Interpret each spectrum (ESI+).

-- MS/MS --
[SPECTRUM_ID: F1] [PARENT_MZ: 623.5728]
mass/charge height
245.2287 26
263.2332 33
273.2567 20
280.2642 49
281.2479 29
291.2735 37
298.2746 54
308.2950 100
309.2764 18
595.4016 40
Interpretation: No annotation. tR 451 s.

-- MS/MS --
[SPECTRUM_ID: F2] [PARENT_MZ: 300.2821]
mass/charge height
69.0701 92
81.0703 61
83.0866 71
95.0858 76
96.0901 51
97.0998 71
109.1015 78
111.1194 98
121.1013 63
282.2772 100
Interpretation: Small ions: 95.0858 C7H11+, 83.0866 C6H11+, 81.0703 C6H9+, 69.0701 C5H9+. tR 451 s.

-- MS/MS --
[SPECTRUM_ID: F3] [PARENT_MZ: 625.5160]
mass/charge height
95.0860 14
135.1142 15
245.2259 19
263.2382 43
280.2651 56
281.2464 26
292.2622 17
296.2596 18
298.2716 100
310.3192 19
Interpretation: Main product ions: 281.2464 C18H33O2+, 280.2651 C18H34NO+, 263.2382 C18H31O+. Ion formula probably C36H69N2O6+. Estimated probability 0.57. tR 452 s.

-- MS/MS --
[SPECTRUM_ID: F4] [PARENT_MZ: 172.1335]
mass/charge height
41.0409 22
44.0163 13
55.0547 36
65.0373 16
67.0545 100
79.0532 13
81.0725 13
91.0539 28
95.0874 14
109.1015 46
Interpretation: Ion formula probably C9H18NO2+. This spectrum alone may not be enough to confirm it. Estimated probability 0.73. tR 452 s.

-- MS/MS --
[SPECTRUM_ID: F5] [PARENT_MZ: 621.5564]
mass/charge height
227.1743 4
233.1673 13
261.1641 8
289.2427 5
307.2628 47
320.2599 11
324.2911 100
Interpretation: Fragments: 324.2911 C20H38NO2+, 320.2599 C20H34NO2+, 307.2628 C20H35O2+, 261.1641 C20H21+. Ion formula probably C38H73N2O4+. Estimated probability 0.61. tR 452 s.

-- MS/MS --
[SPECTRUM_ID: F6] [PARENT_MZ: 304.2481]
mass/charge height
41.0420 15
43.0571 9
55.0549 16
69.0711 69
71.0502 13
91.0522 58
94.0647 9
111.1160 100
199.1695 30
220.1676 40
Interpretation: Likely 2,2,4-Trimethyl-1,3-pentadienol diisobutyrate, CC(C)C(=O)OCC(C)(C)C(OC(=O)C(C)C)C(C)C (C16H30O4, [M+NH4]+). Estimated probability 0.84. tR 453 s.
Candidates for C16H30O4 [M+NH4]+, with the chance of each: 84% 2,2,4-Trimethyl-1,3-pentadienol diisobutyrate, CC(C)C(=O)OCC(C)(C)C(OC(=O)C(C)C)C(C)C | 16% not listed

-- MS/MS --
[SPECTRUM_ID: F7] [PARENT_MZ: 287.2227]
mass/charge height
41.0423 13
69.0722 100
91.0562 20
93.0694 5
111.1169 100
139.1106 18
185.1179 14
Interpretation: [M+H]+ of C16H30O4; best candidate, uncertain: 2,2,4-Trimethyl-1,3-pentadienol diisobutyrate, CC(C)C(=O)OCC(C)(C)C(OC(=O)C(C)C)C(C)C. Much of the strong signal is not assigned to this ion. tR 453 s.

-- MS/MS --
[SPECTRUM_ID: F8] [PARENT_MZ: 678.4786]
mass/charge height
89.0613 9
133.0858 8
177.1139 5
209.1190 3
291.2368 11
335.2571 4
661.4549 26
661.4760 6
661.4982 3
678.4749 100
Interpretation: Fragment formulas: 661.4549 C35H65O11+, 335.2571 C21H35O3+, 133.0858 C6H13O3+. Ion formula probably C35H68NO11+. Estimated probability 0.68. tR 453 s.

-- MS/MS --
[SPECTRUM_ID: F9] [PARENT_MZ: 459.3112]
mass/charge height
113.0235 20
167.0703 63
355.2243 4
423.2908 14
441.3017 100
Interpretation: [M+H]+ of C28H42O5; a weak lead is C=C1CCC2C(C)(CC(O)C=C(C)C)C(O)CCC2(C)C1Cc1c(OC)oc(C)c(C)c1=O or something close to it. Estimated probability 0.51. tR 455 s.
Candidates for C28H42O5 [M+H]+, with the chance of each: 8% C=C1CCC2C(C)(CC(O)C=C(C)C)C(O)CCC2(C)C1Cc1c(OC)oc(C)c(C)c1=O | 6% candelalide C, C=C1CCC2C3(C)CCC(C(C)(C)O)OC3CCC2(C)C1Cc1c(OC)oc(C)c(C)c1=O | 86% not listed

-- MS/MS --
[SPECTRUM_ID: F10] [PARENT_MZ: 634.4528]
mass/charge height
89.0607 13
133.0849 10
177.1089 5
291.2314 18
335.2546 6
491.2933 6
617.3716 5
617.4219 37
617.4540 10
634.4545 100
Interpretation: Composition C33H64NO10+; not identified further. A better scan would help confirm this. tR 455 s.

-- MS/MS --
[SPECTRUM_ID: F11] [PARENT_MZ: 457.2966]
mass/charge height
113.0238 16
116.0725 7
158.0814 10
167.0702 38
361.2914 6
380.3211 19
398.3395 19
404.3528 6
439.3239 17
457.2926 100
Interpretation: Assigned ions: 361.2914 C27H37+, 167.0702 C9H11O3+, 113.0238 C5H5O3+. C28H41O5+; most likely C28H40O5 as [M+H]+. No structure assigned. tR 455 s.

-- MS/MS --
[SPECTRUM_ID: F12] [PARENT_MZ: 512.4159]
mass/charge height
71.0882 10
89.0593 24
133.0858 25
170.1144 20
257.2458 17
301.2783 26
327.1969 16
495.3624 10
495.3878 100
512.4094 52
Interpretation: Precursor loses NH3 to 495.3878. Small ions: 89.0593 C4H9O2+. Possible markers: 89.0593 (polyethylene glycol unit). tR 455 s.

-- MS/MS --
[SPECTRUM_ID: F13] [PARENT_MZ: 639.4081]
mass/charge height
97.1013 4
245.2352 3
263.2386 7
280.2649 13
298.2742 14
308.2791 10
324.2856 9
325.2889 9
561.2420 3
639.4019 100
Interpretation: Small ions: 97.1013 C7H13+. tR 455 s.

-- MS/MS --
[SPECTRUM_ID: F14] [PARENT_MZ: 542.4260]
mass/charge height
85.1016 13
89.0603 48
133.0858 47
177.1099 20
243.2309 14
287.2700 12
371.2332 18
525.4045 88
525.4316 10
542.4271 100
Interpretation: Ion formula probably C27H60NO9+. This spectrum alone may not be enough to confirm it. tR 456 s.

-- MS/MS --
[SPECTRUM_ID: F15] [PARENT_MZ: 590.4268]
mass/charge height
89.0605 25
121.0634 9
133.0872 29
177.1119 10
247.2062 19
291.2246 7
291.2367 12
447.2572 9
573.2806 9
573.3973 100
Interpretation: [M+NH4]+ of C31H56O9; a weak lead is CCCCCCCCCc1ccc(OCCOCCOCCOCCOCCOCCOCCOCCO)cc1 or something close to it. Estimated probability 0.52. tR 456 s.
Candidates for C31H56O9 [M+NH4]+, with the chance of each: 43% CCCCCCCCCc1ccc(OCCOCCOCCOCCOCCOCCOCCOCCO)cc1 | 11% CCCCCCC(C)(C)c1ccc(OCCOCCOCCOCCOCCOCCOCCOCCO)cc1 | 4% CCCCC(CCCC)c1ccc(OCCOCCOCCOCCOCCOCCOCCOCCO)cc1 | 4% CCC(C)CCC(CC)c1ccc(OCCOCCOCCOCCOCCOCCOCCOCCO)cc1 | 38% not listed

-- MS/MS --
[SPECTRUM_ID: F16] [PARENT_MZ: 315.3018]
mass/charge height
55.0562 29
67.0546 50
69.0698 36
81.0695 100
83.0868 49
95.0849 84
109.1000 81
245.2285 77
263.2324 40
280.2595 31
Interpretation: Composition C18H39N2O2+; not identified further. Another ion of the same compound would help confirm this. tR 457 s.

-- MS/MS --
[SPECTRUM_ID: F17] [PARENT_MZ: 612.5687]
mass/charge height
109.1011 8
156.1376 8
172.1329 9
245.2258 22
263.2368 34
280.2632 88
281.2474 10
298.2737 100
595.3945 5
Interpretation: Ion formula probably C36H74N3O4+. Another ion of the same compound would help confirm this. Estimated probability 0.89. tR 457 s.

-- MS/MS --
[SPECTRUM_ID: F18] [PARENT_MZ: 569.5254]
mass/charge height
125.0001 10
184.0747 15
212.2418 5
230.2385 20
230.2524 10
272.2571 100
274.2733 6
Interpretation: Ion formula probably C34H69N2O4+. Estimated probability 0.51. tR 458 s.

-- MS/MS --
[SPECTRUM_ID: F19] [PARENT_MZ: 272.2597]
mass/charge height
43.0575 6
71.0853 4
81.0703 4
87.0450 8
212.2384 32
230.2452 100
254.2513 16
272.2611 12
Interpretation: Composition C16H34NO2+; not identified further. A better scan would help confirm this. Much of the strong signal is not assigned to this ion. tR 458 s.

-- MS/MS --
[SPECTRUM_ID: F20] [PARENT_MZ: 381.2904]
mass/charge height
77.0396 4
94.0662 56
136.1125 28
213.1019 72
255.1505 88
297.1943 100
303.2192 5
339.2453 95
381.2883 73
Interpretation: Composition C25H37N2O+; not identified further. Class: Benzene and substituted derivatives. Estimated probability 1.00. tR 459 s.

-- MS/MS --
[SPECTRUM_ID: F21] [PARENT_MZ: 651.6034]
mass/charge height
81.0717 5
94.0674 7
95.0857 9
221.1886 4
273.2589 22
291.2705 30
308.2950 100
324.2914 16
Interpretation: Fragments: 324.2914 C20H38NO2+, 308.2950 C20H38NO+, 291.2705 C20H35O+, 273.2589 C20H33+. Ion formula probably C40H79N2O4+. Estimated probability 0.86. tR 459 s.

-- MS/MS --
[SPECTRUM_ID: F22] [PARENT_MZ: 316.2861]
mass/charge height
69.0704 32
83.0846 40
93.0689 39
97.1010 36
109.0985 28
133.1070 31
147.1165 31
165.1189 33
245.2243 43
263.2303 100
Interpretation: Ion formula probably C18H38NO3+. tR 460 s.

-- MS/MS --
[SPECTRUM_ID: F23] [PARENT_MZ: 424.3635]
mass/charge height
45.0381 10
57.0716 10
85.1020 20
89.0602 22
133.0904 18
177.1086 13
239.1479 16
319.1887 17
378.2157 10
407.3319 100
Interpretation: Composition C22H50NO6+; not identified further. A better scan would help confirm this. tR 460 s.

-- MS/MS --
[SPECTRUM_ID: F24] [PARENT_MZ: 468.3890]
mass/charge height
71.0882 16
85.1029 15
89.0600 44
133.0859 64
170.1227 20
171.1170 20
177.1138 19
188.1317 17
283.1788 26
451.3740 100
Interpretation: Ion formula probably C24H54NO7+. tR 460 s.

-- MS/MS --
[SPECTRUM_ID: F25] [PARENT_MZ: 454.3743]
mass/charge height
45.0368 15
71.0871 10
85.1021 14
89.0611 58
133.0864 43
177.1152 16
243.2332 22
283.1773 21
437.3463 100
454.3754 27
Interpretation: Assigned ions: 437.3463 C23H49O7+, 243.2332 C15H31O2+, 133.0864 C6H13O3+. [M+NH4]+ of C23H48O7; a weak lead is CCCCCCCCCCCOCCOCCOCCOCCOCCOCCO or something close to it. Estimated probability 0.63. tR 460 s.
Candidates for C23H48O7 [M+NH4]+, with the chance of each: 63% CCCCCCCCCCCOCCOCCOCCOCCOCCOCCO | 37% not listed

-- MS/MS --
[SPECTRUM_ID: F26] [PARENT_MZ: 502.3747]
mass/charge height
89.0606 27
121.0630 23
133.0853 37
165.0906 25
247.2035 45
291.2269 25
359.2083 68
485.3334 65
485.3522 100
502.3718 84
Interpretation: Ion formula probably C27H52NO7+. A better scan would help confirm this. tR 461 s.

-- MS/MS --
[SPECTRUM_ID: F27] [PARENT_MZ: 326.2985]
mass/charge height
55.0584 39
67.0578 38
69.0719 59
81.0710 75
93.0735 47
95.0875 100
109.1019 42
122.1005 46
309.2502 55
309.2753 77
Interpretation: Small ions: 109.1019 C8H13+, 81.0710 C6H9+. tR 462 s.

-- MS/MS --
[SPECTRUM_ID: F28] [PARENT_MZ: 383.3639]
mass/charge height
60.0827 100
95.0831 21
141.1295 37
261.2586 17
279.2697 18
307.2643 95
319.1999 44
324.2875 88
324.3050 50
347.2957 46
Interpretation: No confident match or formula. tR 462 s.

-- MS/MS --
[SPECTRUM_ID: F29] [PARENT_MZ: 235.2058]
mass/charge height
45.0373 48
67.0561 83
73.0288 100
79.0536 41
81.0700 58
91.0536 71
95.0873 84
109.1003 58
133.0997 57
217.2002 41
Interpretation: Ion formula probably C16H27O+. A better scan would help confirm this. Much of the strong signal is not assigned to this ion. tR 462 s.

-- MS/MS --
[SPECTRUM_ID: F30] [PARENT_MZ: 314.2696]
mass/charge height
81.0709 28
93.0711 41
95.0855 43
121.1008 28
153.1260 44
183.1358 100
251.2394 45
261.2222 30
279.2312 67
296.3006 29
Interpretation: Composition C18H36NO3+; not identified further. A better scan would help confirm this. tR 462 s.

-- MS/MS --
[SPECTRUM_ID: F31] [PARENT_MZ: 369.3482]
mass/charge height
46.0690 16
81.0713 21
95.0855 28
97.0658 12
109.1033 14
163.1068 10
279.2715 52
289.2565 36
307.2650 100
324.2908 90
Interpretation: Ion formula probably C22H45N2O2+. A better scan would help confirm this. Much of the strong signal is not assigned to this ion. tR 462 s.

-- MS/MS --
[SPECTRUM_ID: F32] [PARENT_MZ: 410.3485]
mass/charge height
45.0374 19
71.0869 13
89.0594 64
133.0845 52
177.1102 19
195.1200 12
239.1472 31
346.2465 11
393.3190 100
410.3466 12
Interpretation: C21H48NO6+; most likely C21H44O6 as [M+NH4]+. No structure assigned. A better scan would help confirm this. Estimated probability 0.92. tR 462 s.
Candidates for C21H44O6 [M+NH4]+, with the chance of each: 42% 2-[2-[2-[2-(2-undecoxyethoxy)ethoxy]ethoxy]ethoxy]ethanol, CCCCCCCCCCCOCCOCCOCCOCCOCCO | 3% CCCCCCCC(C)CCOCCOCCOCCOCCOCCO | 3% CC(C)CCCCCCCCOCCOCCOCCOCCOCCO | 52% not listed

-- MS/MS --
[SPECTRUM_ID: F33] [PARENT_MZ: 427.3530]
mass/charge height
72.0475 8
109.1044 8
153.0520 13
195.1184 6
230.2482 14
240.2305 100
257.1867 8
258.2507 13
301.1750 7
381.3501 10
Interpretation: Ion formula probably C24H47N2O4+. A better scan would help confirm this. tR 463 s.

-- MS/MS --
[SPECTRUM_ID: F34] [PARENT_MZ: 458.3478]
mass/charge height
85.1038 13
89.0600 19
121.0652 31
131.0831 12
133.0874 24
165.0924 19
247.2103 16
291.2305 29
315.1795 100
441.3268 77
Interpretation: Composition C25H48NO6+; not identified further. A better scan would help confirm this. tR 464 s.

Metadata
Source given for the study: unidentified soil organisms
Mass spectrometer: TripleTOF 5600
Material: soil
Method: positive mode, TripleTOF 5600
Project: Nitrogen deposition soil samples
Tags: untargeted soil metabolomics
Repository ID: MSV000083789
